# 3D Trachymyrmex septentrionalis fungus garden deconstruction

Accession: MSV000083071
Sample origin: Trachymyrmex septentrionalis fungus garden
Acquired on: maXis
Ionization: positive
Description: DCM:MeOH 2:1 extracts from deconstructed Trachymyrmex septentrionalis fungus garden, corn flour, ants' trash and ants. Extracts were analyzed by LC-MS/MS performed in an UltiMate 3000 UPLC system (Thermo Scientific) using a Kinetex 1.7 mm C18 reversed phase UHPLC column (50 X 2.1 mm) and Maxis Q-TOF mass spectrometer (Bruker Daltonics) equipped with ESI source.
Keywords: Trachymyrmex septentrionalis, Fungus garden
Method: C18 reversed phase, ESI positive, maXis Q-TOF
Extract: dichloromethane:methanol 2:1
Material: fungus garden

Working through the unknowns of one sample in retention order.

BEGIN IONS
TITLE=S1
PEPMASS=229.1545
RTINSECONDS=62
97.0633 54
114.0927 999 C6H12NO+
115.0616 71
115.0960 161
116.0732 328
117.0795 53
153.9552 68
181.9508 81
188.0257 76
220.0739 76
END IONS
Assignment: C11H21N2O3+; most likely C11H20N2O3 as [M+H]+. No structure assigned. A better scan would help confirm this. Confidence 0.78.

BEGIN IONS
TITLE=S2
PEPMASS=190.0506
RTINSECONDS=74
99.9988 19
101.9583 19
116.0527 172
134.0613 45 C8H8NO+
144.0459 211 C9H6NO+
145.0484 19
162.0561 999 C9H8NO2+
163.0591 168
164.0599 40
190.0519 53 precursor
END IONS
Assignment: [M+H]+ of C10H7NO3; best candidate, uncertain: Kynurenic acid, O=C(O)c1cc(=O)c2ccccc2[nH]1. A better scan would help confirm this. Confidence 0.53.
Chance of each structure for C10H7NO3 [M+H]+: Kynurenic acid, O=C(O)c1cc(=O)c2ccccc2[nH]1: 0.53; 8-hydroxy-2-quinolinecarboxylic acid, O=C(O)c1ccc2cccc(O)c2n1: 0.04; not listed: 0.43

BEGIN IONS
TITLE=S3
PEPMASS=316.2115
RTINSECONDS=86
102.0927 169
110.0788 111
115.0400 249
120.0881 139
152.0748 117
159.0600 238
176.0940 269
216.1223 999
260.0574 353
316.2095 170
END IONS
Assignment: Tentative composition C16H30NO5+.

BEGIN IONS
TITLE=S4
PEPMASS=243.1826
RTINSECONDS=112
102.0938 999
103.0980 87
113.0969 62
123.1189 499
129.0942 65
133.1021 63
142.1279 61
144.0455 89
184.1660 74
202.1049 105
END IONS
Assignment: Low-mass fragments fit 133.1021 C10H13+. Formula: undetermined. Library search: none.

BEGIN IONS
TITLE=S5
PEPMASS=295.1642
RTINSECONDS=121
102.0606 52
110.0721 86
119.0492 116 C8H7O+
120.0488 101
120.0843 151
136.0756 999 C8H10NO+
147.1131 80 C6H15N2O2+
262.1275 87
287.1698 58
293.1182 52
END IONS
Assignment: [M+H]+ of C15H22N2O4; a weak lead is H-Tyr-Ile-OH, CCC(C)C(NC(=O)C(N)Cc1ccc(O)cc1)C(=O)O or something close to it. Confidence 0.58.

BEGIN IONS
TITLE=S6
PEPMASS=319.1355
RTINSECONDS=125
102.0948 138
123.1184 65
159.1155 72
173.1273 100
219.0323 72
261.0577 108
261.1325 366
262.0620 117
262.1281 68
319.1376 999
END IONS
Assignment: Tentative composition C12H24NaO8+.

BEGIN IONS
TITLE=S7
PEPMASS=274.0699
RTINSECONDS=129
110.0699 79
130.0672 67
147.1207 64
165.0186 999 C8H5O4+
186.0580 61
212.0713 348 C13H10NO2+
213.0712 63
228.0642 175
239.0592 68
256.0601 608 C14H10NO4+
END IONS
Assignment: C14H12NO5+; most likely C14H11NO5 as [M+H]+. No structure assigned. A better scan would help confirm this. Confidence 0.81.

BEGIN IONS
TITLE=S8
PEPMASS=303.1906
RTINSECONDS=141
98.0979 161
99.1033 44
110.0724 45
143.1214 62
144.1030 999 C7H14NO2+
145.1067 100
146.0845 46
159.0881 42
170.0621 33
188.0705 134
END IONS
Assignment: C14H27N2O5+; most likely C14H26N2O5 as [M+H]+. No structure assigned. A better scan would help confirm this. Confidence 0.90.
